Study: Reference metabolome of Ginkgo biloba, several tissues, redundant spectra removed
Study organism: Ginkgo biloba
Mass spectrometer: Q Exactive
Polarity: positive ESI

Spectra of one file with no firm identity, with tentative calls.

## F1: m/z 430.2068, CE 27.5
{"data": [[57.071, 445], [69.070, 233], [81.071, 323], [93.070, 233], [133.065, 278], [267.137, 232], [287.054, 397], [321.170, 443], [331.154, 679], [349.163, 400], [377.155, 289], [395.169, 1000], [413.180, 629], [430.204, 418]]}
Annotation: Ion formula probably C20H32NO9+.
Peaks: m/z 57.071 C4H9+ | m/z 69.070 C5H9+ | m/z 81.071 C6H9+ | m/z 93.070 C7H9+ | m/z 133.065 C9H9O+ | m/z 321.170 C18H25O5+ | m/z 331.154 C19H23O5+ (loss of CH9NO4) | m/z 413.180 C20H29O9+ (loss of NH3) | m/z 430.204 C20H32NO9+ (precursor)

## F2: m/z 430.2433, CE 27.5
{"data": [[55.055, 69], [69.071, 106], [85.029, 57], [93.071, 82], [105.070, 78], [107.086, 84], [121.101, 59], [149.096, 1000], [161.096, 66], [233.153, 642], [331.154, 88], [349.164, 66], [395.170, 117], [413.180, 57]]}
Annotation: Ion formula probably C21H36NO8+.
Peaks: m/z 55.055 C4H7+ | m/z 69.071 C5H9+ | m/z 85.029 C4H5O2+ | m/z 93.071 C7H9+ | m/z 105.070 C8H9+ | m/z 107.086 C8H11+ | m/z 121.101 C9H13+ | m/z 149.096 C10H13O+ | m/z 161.096 C11H13O+ | m/z 233.153 C15H21O2+ | m/z 331.154 C19H23O5+ (loss of C2H13NO3) | m/z 349.164 C19H25O6+ (loss of C2H11NO2)

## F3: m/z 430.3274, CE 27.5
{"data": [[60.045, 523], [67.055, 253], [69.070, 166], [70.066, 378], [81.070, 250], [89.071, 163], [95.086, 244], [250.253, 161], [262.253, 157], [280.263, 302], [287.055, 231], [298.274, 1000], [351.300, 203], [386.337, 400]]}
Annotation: Mass differences fit CO2 to 386.337. Fragments with one fitting formula: 95.086 C7H11+, 89.071 C3H9N2O+, 81.070 C6H9+, 69.070 C5H9+. No formula scored well. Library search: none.

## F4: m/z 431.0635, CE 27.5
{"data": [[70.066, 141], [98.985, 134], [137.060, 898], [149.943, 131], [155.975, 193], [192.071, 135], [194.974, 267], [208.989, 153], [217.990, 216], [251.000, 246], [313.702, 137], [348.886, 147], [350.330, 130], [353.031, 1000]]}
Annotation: Mass differences fit C6H12O6 to 251.000. Fragments with one fitting formula: 70.066 C4H8N+. No formula scored well. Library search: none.

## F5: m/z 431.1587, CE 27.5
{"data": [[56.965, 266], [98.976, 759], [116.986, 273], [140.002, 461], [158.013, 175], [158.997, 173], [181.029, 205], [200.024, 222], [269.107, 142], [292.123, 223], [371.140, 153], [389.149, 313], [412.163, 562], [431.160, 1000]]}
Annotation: Likely calcium adduct ion: CaC18H31O9+.

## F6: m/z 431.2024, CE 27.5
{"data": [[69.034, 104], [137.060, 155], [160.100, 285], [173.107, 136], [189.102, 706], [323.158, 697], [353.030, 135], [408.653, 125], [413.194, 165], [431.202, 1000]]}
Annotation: Ion formula probably C19H31N2O9+.
Peaks: m/z 69.034 C4H5O+ | m/z 137.060 C8H9O2+ | m/z 160.100 C10H12N2+• | m/z 173.107 C11H13N2+ | m/z 189.102 C11H13N2O+ | m/z 431.202 C19H31N2O9+ (precursor)

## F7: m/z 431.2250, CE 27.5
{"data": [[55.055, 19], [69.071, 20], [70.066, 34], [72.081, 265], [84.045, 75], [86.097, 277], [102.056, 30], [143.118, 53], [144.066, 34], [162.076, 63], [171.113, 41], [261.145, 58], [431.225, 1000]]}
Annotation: Fragments with one fitting formula: 171.113 C8H15N2O2+, 162.076 C6H12NO4+, 144.066 C6H10NO3+, 143.118 C7H15N2O+, 86.097 C5H12N+. Possible markers: 86.097 (leucine or isoleucine immonium). No formula scored well. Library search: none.

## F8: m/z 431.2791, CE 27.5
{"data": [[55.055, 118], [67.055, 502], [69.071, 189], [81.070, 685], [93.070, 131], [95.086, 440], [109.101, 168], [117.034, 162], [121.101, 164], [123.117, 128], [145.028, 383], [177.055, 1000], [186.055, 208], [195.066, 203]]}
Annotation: Ion formula probably C26H39O5+.
Peaks: m/z 55.055 C4H7+ | m/z 67.055 C5H7+ | m/z 69.071 C5H9+ | m/z 81.070 C6H9+ | m/z 93.070 C7H9+ | m/z 95.086 C7H11+ | m/z 109.101 C8H13+ | m/z 117.034 C8H5O+ | m/z 121.101 C9H13+ | m/z 123.117 C9H15+ | m/z 145.028 C9H5O2+ | m/z 177.055 C10H9O3+ | m/z 195.066 C10H11O4+

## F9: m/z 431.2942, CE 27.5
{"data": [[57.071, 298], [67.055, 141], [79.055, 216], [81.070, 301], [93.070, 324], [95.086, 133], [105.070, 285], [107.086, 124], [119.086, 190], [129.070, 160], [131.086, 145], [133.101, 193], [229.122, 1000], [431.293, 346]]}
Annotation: Ranked ion formulas (unconfirmed): C30H39O2+ (82% of fragment height). Under C30H39O2+: fragments: 229.122 C15H17O2+, 133.101 C10H13+, 131.086 C10H11+, 129.070 C10H9+, 119.086 C9H11+, 107.086 C8H11+, 105.070 C8H9+, 95.086 C7H11+, 93.070 C7H9+, 81.070 C6H9+, 79.055 C6H7+, 67.055 C5H7+, 57.071 C4H9+. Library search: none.

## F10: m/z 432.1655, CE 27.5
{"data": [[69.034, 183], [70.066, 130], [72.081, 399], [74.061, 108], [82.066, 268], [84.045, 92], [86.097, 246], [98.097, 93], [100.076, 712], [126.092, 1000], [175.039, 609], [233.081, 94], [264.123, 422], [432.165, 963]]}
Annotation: Ranked ion formulas (unconfirmed): C22H26NO8+ (72% of fragment height). Under C22H26NO8+: assigned ions: 264.123 C14H18NO4+, 233.081 C13H13O4+, 175.039 C10H7O3+, 69.034 C4H5O+. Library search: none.

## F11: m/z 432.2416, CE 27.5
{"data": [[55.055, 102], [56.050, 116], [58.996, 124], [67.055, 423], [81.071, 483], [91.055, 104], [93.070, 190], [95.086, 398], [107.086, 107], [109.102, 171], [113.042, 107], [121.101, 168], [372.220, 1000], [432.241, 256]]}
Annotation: Ion formula probably C21H38NO6S+.
Peaks: m/z 55.055 C4H7+ | m/z 56.050 C3H6N+ | m/z 58.996 C2H3S+ | m/z 67.055 C5H7+ | m/z 81.071 C6H9+ | m/z 91.055 C7H7+ | m/z 93.070 C7H9+ | m/z 95.086 C7H11+ | m/z 107.086 C8H11+ | m/z 109.102 C8H13+ | m/z 113.042 C6H9S+ | m/z 121.101 C9H13+ | m/z 372.220 C19H34NO4S+ (loss of C2H4O2) | m/z 432.241 C21H38NO6S+ (precursor)

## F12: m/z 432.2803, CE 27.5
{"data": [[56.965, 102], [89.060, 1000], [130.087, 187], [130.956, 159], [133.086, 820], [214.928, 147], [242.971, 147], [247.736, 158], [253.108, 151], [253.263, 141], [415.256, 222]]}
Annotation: [M+NH4]+ of C18H38O10, probably Nonaethylene glycol, OCCOCCOCCOCCOCCOCCOCCOCCOCCO. Class: Organooxygen compounds.
Peaks: m/z 89.060 C4H9O2+ from *CCOCCO | m/z 133.086 C6H13O3+ from *CCOCCOCCO
Candidates for C18H38O10 [M+NH4]+, with the chance of each: Nonaethylene glycol, OCCOCCOCCOCCOCCOCCOCCOCCOCCO (0.81) | something else (0.19)

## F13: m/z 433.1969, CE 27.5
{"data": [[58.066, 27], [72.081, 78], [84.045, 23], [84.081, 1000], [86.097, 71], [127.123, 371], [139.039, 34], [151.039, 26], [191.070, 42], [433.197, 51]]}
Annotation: Ranked ion formulas (unconfirmed): C22H29N2O7+ (79% of fragment height). The first would be C22H28N2O7 as [M+H]+. Under C22H29N2O7+: main product ions: 191.070 C11H11O3+, 127.123 C7H15N2+, 86.097 C5H12N+, 84.081 C5H10N+, 72.081 C4H10N+. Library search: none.

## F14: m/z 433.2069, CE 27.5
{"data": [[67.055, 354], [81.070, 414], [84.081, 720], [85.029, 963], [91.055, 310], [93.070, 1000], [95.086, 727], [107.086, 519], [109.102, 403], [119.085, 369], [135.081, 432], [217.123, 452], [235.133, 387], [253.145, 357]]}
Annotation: Mass differences fit C6H12O6 to 253.145, C12H20O10 to 109.102. Fragments with one fitting formula: 135.081 C9H11O+, 119.085 C9H11+, 109.102 C8H13+, 107.086 C8H11+, 95.086 C7H11+, 93.070 C7H9+, 91.055 C7H7+, 85.029 C4H5O2+, 84.081 C5H10N+, 81.070 C6H9+, 67.055 C5H7+. Possible markers: 91.055 (benzyl or tropylium), 84.081 (lysine or pipecolate immonium). No formula scored well. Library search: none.

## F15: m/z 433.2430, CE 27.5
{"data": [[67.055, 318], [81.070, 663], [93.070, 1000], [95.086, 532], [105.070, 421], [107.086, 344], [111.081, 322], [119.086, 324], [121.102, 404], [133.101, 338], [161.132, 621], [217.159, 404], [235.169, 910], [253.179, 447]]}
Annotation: Likely formula C21H36O9 ([M+H]+, ion C21H37O9+).
Peaks: m/z 67.055 C5H7+ | m/z 81.070 C6H9+ | m/z 93.070 C7H9+ | m/z 95.086 C7H11+ | m/z 105.070 C8H9+ | m/z 107.086 C8H11+ | m/z 111.081 C7H11O+ | m/z 119.086 C9H11+ | m/z 121.102 C9H13+ | m/z 133.101 C10H13+ | m/z 161.132 C12H17+ | m/z 217.159 C15H21O+ | m/z 235.169 C15H23O2+ | m/z 253.179 C15H25O3+
